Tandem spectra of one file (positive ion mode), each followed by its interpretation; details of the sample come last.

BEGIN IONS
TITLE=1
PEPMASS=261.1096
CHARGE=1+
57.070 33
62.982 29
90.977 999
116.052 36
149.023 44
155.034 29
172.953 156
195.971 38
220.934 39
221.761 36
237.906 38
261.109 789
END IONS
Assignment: Ion formula C13H18NaO4+; adduct and structure open. This ion alone may not settle the call. Some main peaks are unassigned, so the spectrum may be mixed. Retention time: 3.6 min.

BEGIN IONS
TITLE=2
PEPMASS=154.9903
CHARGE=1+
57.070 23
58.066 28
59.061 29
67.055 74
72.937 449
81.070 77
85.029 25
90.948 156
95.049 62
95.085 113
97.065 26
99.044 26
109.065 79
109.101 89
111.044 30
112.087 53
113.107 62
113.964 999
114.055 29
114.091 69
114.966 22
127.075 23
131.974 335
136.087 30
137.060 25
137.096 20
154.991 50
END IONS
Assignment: Likely iron adduct ion: FeC4H7N2O+. Retention time: 3.6 min.

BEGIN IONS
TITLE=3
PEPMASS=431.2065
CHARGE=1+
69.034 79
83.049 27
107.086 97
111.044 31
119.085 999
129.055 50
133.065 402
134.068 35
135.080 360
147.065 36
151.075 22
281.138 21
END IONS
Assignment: Assigned ions: 135.080 C9H11O+, 133.065 C9H9O+, 119.085 C9H11+, 107.086 C8H11+. Ion formula probably C24H31O7+. Retention time: 3.7 min.

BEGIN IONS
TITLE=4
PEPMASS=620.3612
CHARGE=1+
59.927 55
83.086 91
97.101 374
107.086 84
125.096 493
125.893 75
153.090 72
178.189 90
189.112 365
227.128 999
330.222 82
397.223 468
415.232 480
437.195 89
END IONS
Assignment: Assigned ions: 415.232 C21H35O8+, 397.223 C21H33O7+, 227.128 C12H19O4+, 189.112 C9H17O4+, 125.096 C8H13O+, 97.101 C7H13+. Ion formula probably C30H54NO12+. Retention time: 3.7 min.

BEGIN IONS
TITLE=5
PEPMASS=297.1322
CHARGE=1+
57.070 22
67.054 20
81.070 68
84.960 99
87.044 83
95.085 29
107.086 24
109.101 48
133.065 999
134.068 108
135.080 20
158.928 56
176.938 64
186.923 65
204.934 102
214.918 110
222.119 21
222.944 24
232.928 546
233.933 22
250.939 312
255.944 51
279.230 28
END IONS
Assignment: Likely formula C15H20O6 ([M+H]+, ion C15H21O6+). Some main peaks are unassigned, so the spectrum may be mixed. Retention time: 3.7 min.

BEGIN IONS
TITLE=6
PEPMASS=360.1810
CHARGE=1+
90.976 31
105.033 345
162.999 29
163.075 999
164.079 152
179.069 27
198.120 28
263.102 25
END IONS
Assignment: Assigned ions: 163.075 C10H11O2+, 105.033 C7H5O+. Tentatively Di(propylene glycol) dibenzoate, CC(COCC(C)OC(=O)c1ccccc1)OC(=O)c1ccccc1 (C20H22O5, [M+NH4]+). Retention time: 3.7 min.
Possible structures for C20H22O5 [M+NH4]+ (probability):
- Di(propylene glycol) dibenzoate, CC(COCC(C)OC(=O)c1ccccc1)OC(=O)c1ccccc1 (0.63)
- 2-(2-benzoyloxypropoxy)propyl benzoate, CC(COC(=O)c1ccccc1)OCC(C)OC(=O)c1ccccc1 (0.14)
- 2-(1-benzoyloxypropan-2-yloxy)propyl benzoate, CC(COC(=O)c1ccccc1)OC(C)COC(=O)c1ccccc1 (0.06)
- 3-(3-benzoyloxypropoxy)propyl benzoate, O=C(OCCCOCCCOC(=O)c1ccccc1)c1ccccc1 (0.04)
- not listed (0.13)

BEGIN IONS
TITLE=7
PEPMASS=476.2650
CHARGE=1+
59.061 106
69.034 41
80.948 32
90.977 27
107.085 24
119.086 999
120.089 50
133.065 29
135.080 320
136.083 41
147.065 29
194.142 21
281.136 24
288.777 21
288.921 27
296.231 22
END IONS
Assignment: Small ions: 119.086 C9H11+, 59.061 C2H7N2+. No formula scored well. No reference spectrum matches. Retention time: 3.7 min.

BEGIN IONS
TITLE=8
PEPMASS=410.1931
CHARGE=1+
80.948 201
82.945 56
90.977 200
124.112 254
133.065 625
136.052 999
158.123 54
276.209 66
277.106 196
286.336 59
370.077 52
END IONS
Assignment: Small ions: 124.112 C8H14N+. Ranked ion formulas (unconfirmed): C19H28N3O7+ 0.08. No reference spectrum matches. Retention time: 3.7 min.

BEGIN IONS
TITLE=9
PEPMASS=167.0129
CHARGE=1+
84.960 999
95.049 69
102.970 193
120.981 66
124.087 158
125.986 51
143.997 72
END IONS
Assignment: Reads as inorganic or metal-containing ion. Retention time: 3.7 min.

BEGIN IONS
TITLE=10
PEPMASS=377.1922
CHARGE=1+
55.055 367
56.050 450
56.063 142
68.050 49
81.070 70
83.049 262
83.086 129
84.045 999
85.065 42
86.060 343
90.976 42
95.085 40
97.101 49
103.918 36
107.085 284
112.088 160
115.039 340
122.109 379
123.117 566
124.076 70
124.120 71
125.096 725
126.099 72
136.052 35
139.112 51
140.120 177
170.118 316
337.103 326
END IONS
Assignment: Small ions: 123.117 C9H15+, 86.060 C4H8NO+, 84.045 C4H6NO+, 56.050 C3H6N+, 55.055 C4H7+. Ranked ion formulas (unconfirmed): C16H29N2O8+ 0.12. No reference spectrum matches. Retention time: 3.8 min.

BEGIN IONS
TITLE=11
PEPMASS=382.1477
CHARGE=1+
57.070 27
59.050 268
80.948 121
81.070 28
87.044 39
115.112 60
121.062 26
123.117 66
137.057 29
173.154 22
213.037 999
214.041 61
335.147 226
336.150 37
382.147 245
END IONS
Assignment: Small ions: 123.117 C9H15+, 59.050 C3H7O+. No formula scored well. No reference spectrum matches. Retention time: 3.8 min.

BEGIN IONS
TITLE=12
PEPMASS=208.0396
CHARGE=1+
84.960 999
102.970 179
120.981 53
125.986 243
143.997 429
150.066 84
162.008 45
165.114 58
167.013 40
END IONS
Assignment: Likely calcium adduct ion: CaC7H10N3O2+. Retention time: 3.8 min.

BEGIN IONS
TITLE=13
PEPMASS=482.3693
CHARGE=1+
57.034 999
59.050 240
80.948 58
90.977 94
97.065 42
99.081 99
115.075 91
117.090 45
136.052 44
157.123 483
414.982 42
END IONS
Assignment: Main product ions: 157.123 C9H17O2+, 59.050 C3H7O+, 57.034 C3H5O+. Likely formula C24H48O8 ([M+NH4]+, ion C24H52NO8+). Retention time: 3.8 min.
Possible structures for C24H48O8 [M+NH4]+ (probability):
- C=CCOCC(C)OCC(C)OCC(C)OCC(C)OCC(C)OCC(C)OCC(C)O (in silico) (0.22)
- not listed (0.78)

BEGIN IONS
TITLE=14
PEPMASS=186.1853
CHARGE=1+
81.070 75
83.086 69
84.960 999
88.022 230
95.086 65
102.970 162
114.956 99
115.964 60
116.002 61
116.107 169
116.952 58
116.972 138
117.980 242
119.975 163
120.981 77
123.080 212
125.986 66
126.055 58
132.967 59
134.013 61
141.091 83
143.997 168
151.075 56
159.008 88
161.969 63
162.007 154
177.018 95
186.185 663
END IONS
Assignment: Likely formula C11H23NO ([M+H]+, ion C11H24NO+). Some main peaks are unassigned, so the spectrum may be mixed. Retention time: 3.8 min.

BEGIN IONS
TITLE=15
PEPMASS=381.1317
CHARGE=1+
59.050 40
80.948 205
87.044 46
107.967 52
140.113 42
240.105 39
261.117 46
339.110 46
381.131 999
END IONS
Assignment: Small ions: 87.044 C4H7O2+, 59.050 C3H7O+. No formula scored well. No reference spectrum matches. Retention time: 3.9 min.

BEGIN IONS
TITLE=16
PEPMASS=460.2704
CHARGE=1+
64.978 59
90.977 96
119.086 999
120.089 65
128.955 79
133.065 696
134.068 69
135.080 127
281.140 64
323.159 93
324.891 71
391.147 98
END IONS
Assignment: Assigned ions: 135.080 C9H11O+, 133.065 C9H9O+, 119.086 C9H11+. Likely formula C26H34O6 ([M+NH4]+, ion C26H38NO6+). Retention time: 3.9 min.

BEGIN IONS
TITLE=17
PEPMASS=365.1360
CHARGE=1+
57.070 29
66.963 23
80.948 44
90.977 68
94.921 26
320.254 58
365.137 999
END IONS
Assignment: Ion formula probably C20H22NaO5+. This ion alone may not settle the call. Retention time: 3.9 min.

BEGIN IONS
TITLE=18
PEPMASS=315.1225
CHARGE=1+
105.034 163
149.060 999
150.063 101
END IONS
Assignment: Fragments: 149.060 C9H9O2+, 105.034 C7H5O+. [M+H]+ of C18H18O5, probably Diethylene glycol dibenzoate, O=C(OCCOCCOC(=O)c1ccccc1)c1ccccc1. Retention time: 3.9 min.
Possible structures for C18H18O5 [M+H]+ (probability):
- Diethylene glycol dibenzoate, O=C(OCCOCCOC(=O)c1ccccc1)c1ccccc1 (0.84)
- not listed (0.16)

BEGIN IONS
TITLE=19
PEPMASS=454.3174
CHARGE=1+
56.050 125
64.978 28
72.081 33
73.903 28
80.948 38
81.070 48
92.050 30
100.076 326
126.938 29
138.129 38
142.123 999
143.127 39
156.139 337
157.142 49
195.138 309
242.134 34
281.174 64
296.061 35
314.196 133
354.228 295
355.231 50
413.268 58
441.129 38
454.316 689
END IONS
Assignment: Peaks explained: 156.139 C9H18NO+, 142.123 C8H16NO+. Likely formula C25H43NO6 ([M+H]+, ion C25H44NO6+). Retention time: 3.9 min.

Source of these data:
Acquired on: Q Exactive
Method: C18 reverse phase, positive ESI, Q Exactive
Run type: blank
